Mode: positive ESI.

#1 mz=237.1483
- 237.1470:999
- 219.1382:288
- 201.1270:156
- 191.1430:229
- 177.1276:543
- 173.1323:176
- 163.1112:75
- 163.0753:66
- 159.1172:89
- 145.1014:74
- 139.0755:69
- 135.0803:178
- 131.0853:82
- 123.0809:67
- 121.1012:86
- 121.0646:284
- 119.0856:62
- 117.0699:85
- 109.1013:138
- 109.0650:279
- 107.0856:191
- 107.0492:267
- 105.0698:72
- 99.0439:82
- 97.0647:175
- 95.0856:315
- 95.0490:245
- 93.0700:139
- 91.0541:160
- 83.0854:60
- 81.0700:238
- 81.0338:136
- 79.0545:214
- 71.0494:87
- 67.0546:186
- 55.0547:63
Precursor loses H2O to 219.1382, CH2O2 to 191.1430, C2H4O2 to 177.1276, CH2O2 + H2O to 173.1323. Small ions: 173.1323 C13H17+, 159.1172 C12H15+, 145.1014 C11H13+, 135.0803 C9H11O+, 131.0853 C10H11+, 123.0809 C8H11O+, 121.1012 C9H13+, 121.0646 C8H9O+, 119.0856 C9H11+, 117.0699 C9H9+, 109.1013 C8H13+, 109.0650 C7H9O+, 107.0856 C8H11+, 107.0492 C7H7O+, 105.0698 C8H9+, 99.0439 C5H7O2+, 97.0647 C6H9O+, 95.0856 C7H11+, 95.0490 C6H7O+, 93.0700 C7H9+, 91.0541 C7H7+, 83.0854 C6H11+, 81.0700 C6H9+, 81.0338 C5H5O+, 79.0545 C6H7+, 71.0494 C4H7O+, 67.0546 C5H7+, 55.0547 C4H7+. Possible markers: 91.0541 (benzyl or tropylium). No formula scored well. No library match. Retention time: 3.3 min.

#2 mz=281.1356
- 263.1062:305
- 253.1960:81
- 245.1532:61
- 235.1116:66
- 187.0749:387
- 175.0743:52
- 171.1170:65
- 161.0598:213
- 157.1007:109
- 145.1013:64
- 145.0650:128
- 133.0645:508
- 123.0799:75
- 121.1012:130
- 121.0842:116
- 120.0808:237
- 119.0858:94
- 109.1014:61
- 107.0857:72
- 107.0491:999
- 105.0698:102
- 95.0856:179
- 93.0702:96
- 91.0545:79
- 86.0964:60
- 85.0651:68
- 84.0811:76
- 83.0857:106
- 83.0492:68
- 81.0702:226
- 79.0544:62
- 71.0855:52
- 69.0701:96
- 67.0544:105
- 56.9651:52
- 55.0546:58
Small ions: 171.1170 C13H15+, 157.1007 C12H13+, 145.1013 C11H13+, 121.1012 C9H13+, 120.0808 C8H10N+, 119.0858 C9H11+, 109.1014 C8H13+, 107.0857 C8H11+, 105.0698 C8H9+, 95.0856 C7H11+, 93.0702 C7H9+, 91.0545 C7H7+, 86.0964 C5H12N+, 85.0651 C5H9O+, 84.0811 C5H10N+, 83.0857 C6H11+, 83.0492 C5H7O+, 81.0702 C6H9+, 79.0544 C6H7+, 71.0855 C5H11+, 69.0701 C5H9+, 67.0544 C5H7+, 55.0546 C4H7+. Possible markers: 120.0808 (phenylalanine immonium). Ranked ion formulas (unconfirmed): C13H22NaO5+ (score 0.09, explains 81%). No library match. Retention time: 3.3 min.

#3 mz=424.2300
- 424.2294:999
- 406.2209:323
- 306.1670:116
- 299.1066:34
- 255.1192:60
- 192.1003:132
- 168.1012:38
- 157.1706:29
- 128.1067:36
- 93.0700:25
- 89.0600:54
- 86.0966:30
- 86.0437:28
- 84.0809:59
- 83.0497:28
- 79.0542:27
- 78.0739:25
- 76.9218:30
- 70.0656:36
Tentative composition C20H35NNaO7+. This ion alone may not settle the call. (p = 0.51). Retention time: 3.3 min.
Fragment ions: 70.0656: C4H8N+; 79.0542: C6H7+; 83.0497: C5H7O+; 84.0809: C5H10N+; 86.0966: C5H12N+; 89.0600: C4H9O2+; 93.0700: C7H9+; 128.1067: C7H14NO+; 168.1012: C9H14NO2+; 192.1003: C9H15NNaO2+; 255.1192: C11H20NaO5+; 306.1670: C15H25NNaO4+; 406.2209: C20H33NNaO6+ loss of H2O; 424.2294: C20H35NNaO7+ precursor

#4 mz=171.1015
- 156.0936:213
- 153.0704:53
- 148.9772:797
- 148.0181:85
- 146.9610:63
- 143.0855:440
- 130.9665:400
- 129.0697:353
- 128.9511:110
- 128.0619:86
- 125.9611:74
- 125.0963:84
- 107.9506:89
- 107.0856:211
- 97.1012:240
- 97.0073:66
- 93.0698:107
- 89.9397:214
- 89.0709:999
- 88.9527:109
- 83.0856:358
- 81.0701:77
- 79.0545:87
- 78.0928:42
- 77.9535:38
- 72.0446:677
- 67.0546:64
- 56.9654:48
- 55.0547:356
Composition C9H15O3+; not identified further. A better scan would help confirm this. Retention time: 3.3 min.

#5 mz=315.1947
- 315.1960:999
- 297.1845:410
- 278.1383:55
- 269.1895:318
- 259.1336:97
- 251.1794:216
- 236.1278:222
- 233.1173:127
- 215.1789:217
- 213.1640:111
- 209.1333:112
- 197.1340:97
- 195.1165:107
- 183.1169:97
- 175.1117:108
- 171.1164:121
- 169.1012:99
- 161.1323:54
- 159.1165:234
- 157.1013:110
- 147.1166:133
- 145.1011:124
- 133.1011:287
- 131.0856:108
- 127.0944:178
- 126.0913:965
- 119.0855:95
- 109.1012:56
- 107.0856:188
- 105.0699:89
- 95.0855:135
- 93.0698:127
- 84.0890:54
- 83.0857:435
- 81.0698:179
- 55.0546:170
Composition C20H27O3+; not identified further. (p = 0.99). Retention time: 3.3 min.
Fragment ions: 55.0546: C4H7+; 81.0698: C6H9+; 83.0857: C6H11+; 93.0698: C7H9+; 95.0855: C7H11+; 105.0699: C8H9+; 107.0856: C8H11+; 109.1012: C8H13+; 119.0855: C9H11+; 131.0856: C10H11+; 133.1011: C10H13+; 145.1011: C11H13+; 147.1166: C11H15+; 157.1013: C12H13+; 159.1165: C12H15+; 161.1323: C12H17+; 169.1012: C13H13+; 171.1164: C13H15+; 175.1117: C12H15O+; 183.1169: C14H15+; 195.1165: C15H15+; 209.1333: C16H17+; 213.1640: C16H21+; 215.1789: C16H23+; 233.1173: C14H17O3+ loss of C6H10; 251.1794: C19H23+ loss of CH2O2 + H2O; 259.1336: C16H19O3+ loss of C4H8; 269.1895: C19H25O+ loss of CH2O2; 297.1845: C20H25O2+ loss of H2O; 315.1960: C20H27O3+ precursor

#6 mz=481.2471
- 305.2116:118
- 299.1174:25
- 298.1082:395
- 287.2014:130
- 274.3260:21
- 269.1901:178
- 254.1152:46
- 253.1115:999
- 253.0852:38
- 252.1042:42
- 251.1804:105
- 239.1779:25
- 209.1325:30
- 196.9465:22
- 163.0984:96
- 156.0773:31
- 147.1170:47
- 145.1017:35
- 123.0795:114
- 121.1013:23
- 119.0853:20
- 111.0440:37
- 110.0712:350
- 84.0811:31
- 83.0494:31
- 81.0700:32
Small ions: 110.0712 C5H8N3+. Possible markers: 110.0712 (histidine immonium). Ranked ion formulas (unconfirmed): C23H37N4O5S+ (score 0.09, explains 100%). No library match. Retention time: 3.3 min.

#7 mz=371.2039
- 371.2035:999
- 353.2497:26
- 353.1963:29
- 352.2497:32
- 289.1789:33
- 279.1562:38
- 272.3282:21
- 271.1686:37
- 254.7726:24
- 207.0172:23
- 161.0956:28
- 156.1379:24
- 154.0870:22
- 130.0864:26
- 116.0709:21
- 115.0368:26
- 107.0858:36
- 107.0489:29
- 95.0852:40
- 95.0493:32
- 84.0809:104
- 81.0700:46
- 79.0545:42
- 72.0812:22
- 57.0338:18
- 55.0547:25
Small ions: 130.0864 C6H12NO2+, 116.0709 C5H10NO2+, 107.0858 C8H11+, 107.0489 C7H7O+, 95.0852 C7H11+, 95.0493 C6H7O+, 84.0809 C5H10N+, 81.0700 C6H9+, 79.0545 C6H7+, 72.0812 C4H10N+, 57.0338 C3H5O+, 55.0547 C4H7+. Possible markers: 84.0809 (lysine or pipecolate immonium). No formula scored well. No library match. Retention time: 3.3 min.

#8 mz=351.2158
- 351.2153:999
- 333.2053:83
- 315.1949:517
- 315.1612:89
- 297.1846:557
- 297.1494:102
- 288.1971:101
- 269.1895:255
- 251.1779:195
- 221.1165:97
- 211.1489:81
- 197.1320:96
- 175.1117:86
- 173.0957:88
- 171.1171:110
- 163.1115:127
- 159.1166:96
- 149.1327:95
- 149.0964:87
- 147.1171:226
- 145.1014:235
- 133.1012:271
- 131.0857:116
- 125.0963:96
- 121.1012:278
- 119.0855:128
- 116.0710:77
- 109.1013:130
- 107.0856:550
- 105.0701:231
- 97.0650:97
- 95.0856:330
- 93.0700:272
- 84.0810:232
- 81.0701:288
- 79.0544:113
Precursor loses H2O to 333.2053, 2 H2O to 315.1949, 3 H2O to 297.1846. Small ions: 171.1171 C13H15+, 163.1115 C11H15O+, 159.1166 C12H15+, 149.1327 C11H17+, 149.0964 C10H13O+, 147.1171 C11H15+, 145.1014 C11H13+, 133.1012 C10H13+, 131.0857 C10H11+, 125.0963 C8H13O+, 121.1012 C9H13+, 119.0855 C9H11+, 116.0710 C5H10NO2+, 109.1013 C8H13+, 107.0856 C8H11+, 105.0701 C8H9+, 97.0650 C6H9O+, 95.0856 C7H11+, 93.0700 C7H9+, 84.0810 C5H10N+, 81.0701 C6H9+, 79.0544 C6H7+. Possible markers: 84.0810 (lysine or pipecolate immonium). No formula scored well. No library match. Retention time: 3.3 min.

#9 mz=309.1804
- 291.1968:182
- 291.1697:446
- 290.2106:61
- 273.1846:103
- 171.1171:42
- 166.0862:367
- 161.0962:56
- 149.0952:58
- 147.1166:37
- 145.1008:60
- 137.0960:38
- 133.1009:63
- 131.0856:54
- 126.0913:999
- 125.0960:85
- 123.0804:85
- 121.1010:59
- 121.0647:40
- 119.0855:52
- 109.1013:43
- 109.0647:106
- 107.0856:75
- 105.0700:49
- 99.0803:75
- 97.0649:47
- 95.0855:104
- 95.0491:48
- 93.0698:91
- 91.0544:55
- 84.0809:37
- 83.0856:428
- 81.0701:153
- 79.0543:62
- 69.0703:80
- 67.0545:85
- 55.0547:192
Tentative composition C16H25N2O4+. This spectrum alone may not be enough to confirm it. (p = 0.70). Retention time: 3.3 min.
Fragment ions: 55.0547: C4H7+; 67.0545: C5H7+; 69.0703: C5H9+; 79.0543: C6H7+; 81.0701: C6H9+; 83.0856: C6H11+; 91.0544: C7H7+; 93.0698: C7H9+; 95.0491: C6H7O+; 95.0855: C7H11+; 97.0649: C6H9O+; 99.0803: C6H11O+; 105.0700: C8H9+; 107.0856: C8H11+; 109.0647: C7H9O+; 109.1013: C8H13+; 119.0855: C9H11+; 121.1010: C9H13+; 123.0804: C8H11O+; 125.0960: C8H13O+; 126.0913: C7H12NO+; 131.0856: C10H11+; 133.1009: C10H13+; 145.1008: C11H13+; 149.0952: C10H13O+; 161.0962: C11H13O+; 166.0862: C9H12NO2+; 171.1171: C13H15+; 291.1697: C16H23N2O3+ loss of H2O

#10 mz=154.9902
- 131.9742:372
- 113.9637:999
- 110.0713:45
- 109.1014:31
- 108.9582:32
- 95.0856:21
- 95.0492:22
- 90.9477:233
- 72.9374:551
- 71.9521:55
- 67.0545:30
Likely inorganic or metal-containing ion. (p = 0.80). Retention time: 3.3 min.

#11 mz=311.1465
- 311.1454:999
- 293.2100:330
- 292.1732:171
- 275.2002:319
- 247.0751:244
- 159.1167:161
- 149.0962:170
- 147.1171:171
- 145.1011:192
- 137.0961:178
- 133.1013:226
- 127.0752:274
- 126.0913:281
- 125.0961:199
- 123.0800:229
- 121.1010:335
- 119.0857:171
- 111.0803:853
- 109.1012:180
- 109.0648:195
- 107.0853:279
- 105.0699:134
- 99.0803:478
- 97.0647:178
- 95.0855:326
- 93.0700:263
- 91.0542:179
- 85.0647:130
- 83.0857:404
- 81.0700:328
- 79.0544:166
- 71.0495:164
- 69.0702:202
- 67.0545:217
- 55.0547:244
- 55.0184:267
C14H24NaO6+; most likely C14H24O6 as [M+Na]+. No structure assigned. A better scan would help confirm this. (p = 0.72). Retention time: 3.3 min.
Fragment ions: 55.0184: C3H3O+; 55.0547: C4H7+; 67.0545: C5H7+; 69.0702: C5H9+; 71.0495: C4H7O+; 79.0544: C6H7+; 81.0700: C6H9+; 83.0857: C6H11+; 85.0647: C5H9O+; 91.0542: C7H7+; 93.0700: C7H9+; 95.0855: C7H11+; 97.0647: C6H9O+; 99.0803: C6H11O+; 105.0699: C8H9+; 107.0853: C8H11+; 109.0648: C7H9O+; 109.1012: C8H13+; 111.0803: C7H11O+; 119.0857: C9H11+; 121.1010: C9H13+; 123.0800: C8H11O+; 125.0961: C8H13O+; 127.0752: C7H11O2+; 133.1013: C10H13+; 137.0961: C9H13O+; 145.1011: C11H13+; 147.1171: C11H15+; 149.0962: C10H13O+; 159.1167: C12H15+; 311.1454: C14H24NaO6+ precursor

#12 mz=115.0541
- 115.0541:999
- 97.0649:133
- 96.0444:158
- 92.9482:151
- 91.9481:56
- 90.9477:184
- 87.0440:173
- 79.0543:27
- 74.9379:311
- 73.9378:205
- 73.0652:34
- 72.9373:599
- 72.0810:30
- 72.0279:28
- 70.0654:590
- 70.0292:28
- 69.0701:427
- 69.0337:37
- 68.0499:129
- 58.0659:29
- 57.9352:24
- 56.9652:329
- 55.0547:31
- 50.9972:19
No formula scored well. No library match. Retention time: 3.4 min.

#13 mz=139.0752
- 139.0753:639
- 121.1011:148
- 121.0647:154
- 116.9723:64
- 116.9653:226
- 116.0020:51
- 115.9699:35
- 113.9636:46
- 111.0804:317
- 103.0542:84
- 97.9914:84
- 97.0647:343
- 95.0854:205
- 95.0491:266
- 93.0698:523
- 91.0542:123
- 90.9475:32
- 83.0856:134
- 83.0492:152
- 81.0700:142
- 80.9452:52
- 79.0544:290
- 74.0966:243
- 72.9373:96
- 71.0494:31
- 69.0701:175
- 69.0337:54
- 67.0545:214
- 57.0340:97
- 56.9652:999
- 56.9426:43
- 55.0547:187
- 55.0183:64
Composition C8H11O2+; not identified further. (p = 1.00). Retention time: 3.3 min.
Fragment ions: 55.0183: C3H3O+ loss of C5H8O; 55.0547: C4H7+ loss of C4H4O2; 57.0340: C3H5O+ loss of C5H6O; 67.0545: C5H7+ loss of C3H4O2; 69.0337: C4H5O+ loss of C4H6O; 69.0701: C5H9+ loss of C3H2O2; 79.0544: C6H7+ loss of C2H4O2; 81.0700: C6H9+ loss of C2H2O2; 83.0492: C5H7O+ loss of C3H4O; 83.0856: C6H11+ loss of C2O2; 91.0542: C7H7+ loss of CH4O2; 93.0698: C7H9+ loss of CH2O2; 95.0491: C6H7O+ loss of C2H4O; 95.0854: C7H11+ loss of CO2; 97.0647: C6H9O+ loss of C2H2O; 103.0542: C8H7+ loss of 2 H2O; 111.0804: C7H11O+ loss of CO; 121.0647: C8H9O+ loss of H2O; 139.0753: C8H11O2+ precursor

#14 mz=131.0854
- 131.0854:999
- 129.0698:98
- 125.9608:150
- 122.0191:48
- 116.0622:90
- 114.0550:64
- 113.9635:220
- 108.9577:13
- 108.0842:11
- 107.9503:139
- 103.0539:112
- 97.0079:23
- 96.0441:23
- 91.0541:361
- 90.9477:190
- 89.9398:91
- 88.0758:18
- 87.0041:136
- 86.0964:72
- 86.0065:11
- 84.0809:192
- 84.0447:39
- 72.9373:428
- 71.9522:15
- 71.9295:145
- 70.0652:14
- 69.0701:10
Precursor loses C2H4 to 103.0539. Small ions: 129.0698 C10H9+, 103.0539 C8H7+, 91.0541 C7H7+. Possible markers: 91.0541 (benzyl or tropylium). No formula scored well. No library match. Retention time: 3.3 min.

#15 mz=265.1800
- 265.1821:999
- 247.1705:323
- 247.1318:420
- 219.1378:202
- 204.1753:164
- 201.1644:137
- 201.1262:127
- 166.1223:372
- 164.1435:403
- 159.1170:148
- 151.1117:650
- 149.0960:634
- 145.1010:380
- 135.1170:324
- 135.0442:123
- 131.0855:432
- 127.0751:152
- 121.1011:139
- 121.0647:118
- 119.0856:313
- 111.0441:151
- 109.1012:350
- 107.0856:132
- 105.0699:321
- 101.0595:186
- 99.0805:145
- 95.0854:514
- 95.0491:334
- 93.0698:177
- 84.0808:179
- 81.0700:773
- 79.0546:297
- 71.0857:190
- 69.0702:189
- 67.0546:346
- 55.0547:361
Precursor loses H2O to 247.1705, C2H6O to 219.1378, CH2O2 + H2O to 201.1644. Small ions: 159.1170 C12H15+, 151.1117 C10H15O+, 149.0960 C10H13O+, 145.1010 C11H13+, 135.1170 C10H15+, 131.0855 C10H11+, 127.0751 C7H11O2+, 121.1011 C9H13+, 121.0647 C8H9O+, 119.0856 C9H11+, 111.0441 C6H7O2+, 109.1012 C8H13+, 107.0856 C8H11+, 105.0699 C8H9+, 101.0595 C5H9O2+, 99.0805 C6H11O+, 95.0854 C7H11+, 95.0491 C6H7O+, 93.0698 C7H9+, 84.0808 C5H10N+, 81.0700 C6H9+, 79.0546 C6H7+, 71.0857 C5H11+, 69.0702 C5H9+, 67.0546 C5H7+, 55.0547 C4H7+. Possible markers: 84.0808 (lysine or pipecolate immonium). No formula scored well. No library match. Retention time: 3.3 min.

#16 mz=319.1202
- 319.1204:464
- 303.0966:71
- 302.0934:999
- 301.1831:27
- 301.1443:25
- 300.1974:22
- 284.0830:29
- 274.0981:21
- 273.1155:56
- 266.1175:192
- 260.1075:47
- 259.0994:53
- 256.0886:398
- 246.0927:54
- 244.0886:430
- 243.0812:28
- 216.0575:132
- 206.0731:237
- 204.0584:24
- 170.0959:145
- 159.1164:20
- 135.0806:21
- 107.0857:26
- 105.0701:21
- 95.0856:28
Likely metal adduct ion. (p = 0.62). Retention time: 3.3 min.

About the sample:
Source: Mus musculus
Mass spectrometer: Q Exactive
Run details: strain: C57BL/6N; material: stool; treatment: BBS (control); method: C18 reverse phase, positive mode, Q Exactive; sleep: ad libitum; extract: methanol-water (1:1); time: surgery; latitude and longitude as deposited: 42.06 N, 87.67 W
Title: ONR Primary - Stool
